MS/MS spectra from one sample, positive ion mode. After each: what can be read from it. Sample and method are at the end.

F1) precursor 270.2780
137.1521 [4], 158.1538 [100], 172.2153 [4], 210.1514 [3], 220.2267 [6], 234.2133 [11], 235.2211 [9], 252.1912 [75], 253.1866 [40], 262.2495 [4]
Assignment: Ion formula probably C17H36NO+. Much of the strong signal is not assigned to this ion. RT 1110 s.

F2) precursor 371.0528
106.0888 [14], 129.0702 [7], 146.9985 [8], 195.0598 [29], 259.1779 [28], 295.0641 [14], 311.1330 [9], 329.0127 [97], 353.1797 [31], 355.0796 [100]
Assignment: Reads as metal adduct ion. A better scan would help confirm this. Estimated probability 0.66. RT 1114 s.

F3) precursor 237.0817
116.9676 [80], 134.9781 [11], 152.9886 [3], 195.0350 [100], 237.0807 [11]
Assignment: Probably not a sample metabolite as such: calcium adduct ion, CaC8H21O3S+. Estimated probability 0.93. RT 1128 s.

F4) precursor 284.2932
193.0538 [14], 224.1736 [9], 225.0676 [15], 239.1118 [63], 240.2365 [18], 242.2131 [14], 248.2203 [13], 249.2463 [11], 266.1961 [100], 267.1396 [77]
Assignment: Ion formula probably C18H38NO+. Much of the strong signal is not assigned to this ion. RT 1135 s.

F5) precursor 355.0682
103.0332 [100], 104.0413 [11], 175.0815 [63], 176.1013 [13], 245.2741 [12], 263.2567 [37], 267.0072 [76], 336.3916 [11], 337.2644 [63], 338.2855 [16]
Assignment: Reads as siloxane background ion. A better scan would help confirm this. Estimated probability 0.93. RT 1149 s.

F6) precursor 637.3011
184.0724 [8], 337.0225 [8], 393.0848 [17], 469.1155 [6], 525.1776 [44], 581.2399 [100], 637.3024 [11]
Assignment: Precursor loses C4H8 to 581.2399. Ranked ion formulas (unconfirmed): C27H50NaO15+, score 0.62. The first would be C27H50O15 as [M+Na]+. Assuming C27H50NaO15+: fragments: 581.2399 C23H42NaO15+, 525.1776 C19H34NaO15+, 469.1155 C15H26NaO15+, 393.0848 C11H21O15+, 337.0225 C7H13O15+. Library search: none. RT 1150 s.

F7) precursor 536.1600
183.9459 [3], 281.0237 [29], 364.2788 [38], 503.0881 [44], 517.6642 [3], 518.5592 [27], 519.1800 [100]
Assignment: Reads as siloxane background ion. A better scan would help confirm this. Estimated probability 0.93. RT 1152 s.

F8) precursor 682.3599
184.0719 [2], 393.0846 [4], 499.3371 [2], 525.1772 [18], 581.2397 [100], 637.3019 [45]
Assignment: Precursor loses C2H7N to 637.3019. Ranked ion formulas (unconfirmed): C31H56NO15+, score 0.61. Assuming C31H56NO15+: main product ions: 637.3019 C29H49O15+, 581.2397 C25H41O15+, 525.1772 C21H33O15+. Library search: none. RT 1155 s.

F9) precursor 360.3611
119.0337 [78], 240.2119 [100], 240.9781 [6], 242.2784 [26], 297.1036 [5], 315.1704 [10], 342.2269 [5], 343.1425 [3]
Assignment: The ion is C25H46N+. A better scan would help confirm this. Much of the strong signal is not assigned to this ion. RT 1161 s.

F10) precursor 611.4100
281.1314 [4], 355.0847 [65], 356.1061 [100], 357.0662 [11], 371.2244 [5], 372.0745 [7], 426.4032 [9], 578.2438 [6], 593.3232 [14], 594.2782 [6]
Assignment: Reads as siloxane background ion. A better scan would help confirm this. Estimated probability 0.93. RT 1167 s.

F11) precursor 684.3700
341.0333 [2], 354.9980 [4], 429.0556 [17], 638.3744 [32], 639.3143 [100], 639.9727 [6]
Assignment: Reads as siloxane background ion. A better scan would help confirm this. Estimated probability 0.93. RT 1172 s.

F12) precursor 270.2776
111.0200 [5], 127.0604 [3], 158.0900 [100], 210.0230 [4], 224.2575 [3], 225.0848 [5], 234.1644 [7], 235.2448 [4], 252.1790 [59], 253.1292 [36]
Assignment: Ion formula probably C17H36NO+. Much of the strong signal is not assigned to this ion. RT 1173 s.

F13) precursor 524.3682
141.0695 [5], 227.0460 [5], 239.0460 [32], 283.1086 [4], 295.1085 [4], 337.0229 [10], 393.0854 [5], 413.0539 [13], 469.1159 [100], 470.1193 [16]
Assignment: The ion is C26H55NO7P+. Much of the strong signal is not assigned to this ion. RT 1195 s.

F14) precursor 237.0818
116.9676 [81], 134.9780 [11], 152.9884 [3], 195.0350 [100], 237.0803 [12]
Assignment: Probably not a sample metabolite as such: calcium adduct ion, CaC8H21O3S+. Estimated probability 0.93. RT 1206 s.

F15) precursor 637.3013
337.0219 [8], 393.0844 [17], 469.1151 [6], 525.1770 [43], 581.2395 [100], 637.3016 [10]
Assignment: Precursor loses C4H8 to 581.2395. Ranked ion formulas (unconfirmed): C27H50NaO15+, score 0.58. The first would be C27H50O15 as [M+Na]+. Assuming C27H50NaO15+: assigned ions: 581.2395 C23H42NaO15+, 525.1770 C19H34NaO15+, 469.1151 C15H26NaO15+, 393.0844 C11H21O15+, 337.0219 C7H13O15+. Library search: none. RT 1214 s.

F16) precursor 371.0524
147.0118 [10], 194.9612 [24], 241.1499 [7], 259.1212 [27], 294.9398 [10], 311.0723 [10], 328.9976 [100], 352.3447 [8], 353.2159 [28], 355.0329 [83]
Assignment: Reads as metal adduct ion. A better scan would help confirm this. Estimated probability 0.76. RT 1220 s.

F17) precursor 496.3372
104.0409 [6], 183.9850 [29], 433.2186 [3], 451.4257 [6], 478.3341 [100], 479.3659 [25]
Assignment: Ion formula probably C24H51NO7P+. Possibly formed in the source. Much of the strong signal is not assigned to this ion. RT 1229 s.

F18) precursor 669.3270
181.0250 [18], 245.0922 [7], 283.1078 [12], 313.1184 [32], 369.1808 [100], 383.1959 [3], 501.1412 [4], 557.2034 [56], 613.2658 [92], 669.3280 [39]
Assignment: Precursor loses C4H8 to 613.2658. Ranked ion formulas (unconfirmed): C41H46N2NaO5+, score 0.14. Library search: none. RT 1230 s.

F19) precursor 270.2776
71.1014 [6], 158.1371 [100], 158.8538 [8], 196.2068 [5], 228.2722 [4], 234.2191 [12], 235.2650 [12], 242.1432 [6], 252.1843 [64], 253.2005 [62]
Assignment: Ion formula probably C17H36NO+. Much of the strong signal is not assigned to this ion. RT 1234 s.

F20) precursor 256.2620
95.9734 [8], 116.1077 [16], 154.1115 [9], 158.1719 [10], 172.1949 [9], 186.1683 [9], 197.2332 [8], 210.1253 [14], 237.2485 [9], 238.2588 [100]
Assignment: Ion formula probably C16H34NO+. Much of the strong signal is not assigned to this ion. RT 1235 s.

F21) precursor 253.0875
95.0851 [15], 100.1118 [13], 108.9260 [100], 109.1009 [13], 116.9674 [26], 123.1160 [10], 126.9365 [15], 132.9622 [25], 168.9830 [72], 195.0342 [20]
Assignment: Small ions: 123.1160 C9H15+, 109.1009 C8H13+, 95.0851 C7H11+. No confident formula. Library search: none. RT 1236 s.

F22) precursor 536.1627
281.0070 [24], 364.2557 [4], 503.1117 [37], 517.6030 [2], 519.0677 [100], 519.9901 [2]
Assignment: Reads as siloxane background ion. A better scan would help confirm this. Estimated probability 0.93. RT 1241 s.

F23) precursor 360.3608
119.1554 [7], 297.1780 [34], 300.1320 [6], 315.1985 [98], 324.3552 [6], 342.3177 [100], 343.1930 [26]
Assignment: Ion formula probably C25H46N+. RT 1259 s.

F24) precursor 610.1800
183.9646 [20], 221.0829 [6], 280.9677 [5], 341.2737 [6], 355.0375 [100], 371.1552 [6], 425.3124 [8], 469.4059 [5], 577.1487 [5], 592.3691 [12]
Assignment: Reads as siloxane background ion. A better scan would help confirm this. Estimated probability 0.93. RT 1263 s.

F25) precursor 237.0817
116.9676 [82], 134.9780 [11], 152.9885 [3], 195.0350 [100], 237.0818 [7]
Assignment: Probably not a sample metabolite as such: calcium adduct ion, CaC8H21O3S+. Estimated probability 0.93. RT 1273 s.

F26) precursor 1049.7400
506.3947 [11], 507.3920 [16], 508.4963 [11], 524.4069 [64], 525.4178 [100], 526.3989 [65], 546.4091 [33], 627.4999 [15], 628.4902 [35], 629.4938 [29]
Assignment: Ion formula probably C52H109N2O14P2+. What was isolated is the M+2 isotope of that ion. RT 1281 s.

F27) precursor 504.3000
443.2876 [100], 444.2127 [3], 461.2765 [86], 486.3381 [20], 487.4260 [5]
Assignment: The ion is C23H48NNaO7P+. A better scan would help confirm this. Much of the strong signal is not assigned to this ion. RT 1295 s.

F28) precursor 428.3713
267.3020 [13], 269.2289 [7], 270.2158 [12], 318.9456 [10], 341.0495 [18], 365.2859 [6], 369.3332 [100] <C23H45O3+ loss of C2H5NO>, 370.3265 [5], 383.3022 [14], 410.4234 [4]
Assignment: Ion formula probably C25H50NO4+. Estimated probability 0.83. RT 1309 s.

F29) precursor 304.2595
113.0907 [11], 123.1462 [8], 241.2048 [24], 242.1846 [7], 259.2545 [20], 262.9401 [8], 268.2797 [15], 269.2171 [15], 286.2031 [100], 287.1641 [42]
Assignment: The ion is C18H35NNaO+. Another ion of the same compound would help confirm this. Much of the strong signal is not assigned to this ion. RT 1310 s.

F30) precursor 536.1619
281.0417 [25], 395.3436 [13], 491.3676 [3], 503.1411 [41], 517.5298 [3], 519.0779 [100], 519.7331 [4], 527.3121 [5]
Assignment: Reads as siloxane background ion. A better scan would help confirm this. Estimated probability 0.93. RT 1323 s.

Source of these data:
Source: Mus musculus
Acquired on: LTQ Orbitrap Velos
Method: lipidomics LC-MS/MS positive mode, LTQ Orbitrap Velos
Time: 4 days
Material: lung
Project: Mouse lung lipidome response to a wild type infectious clone of H7N9 Influenza virus and mutants
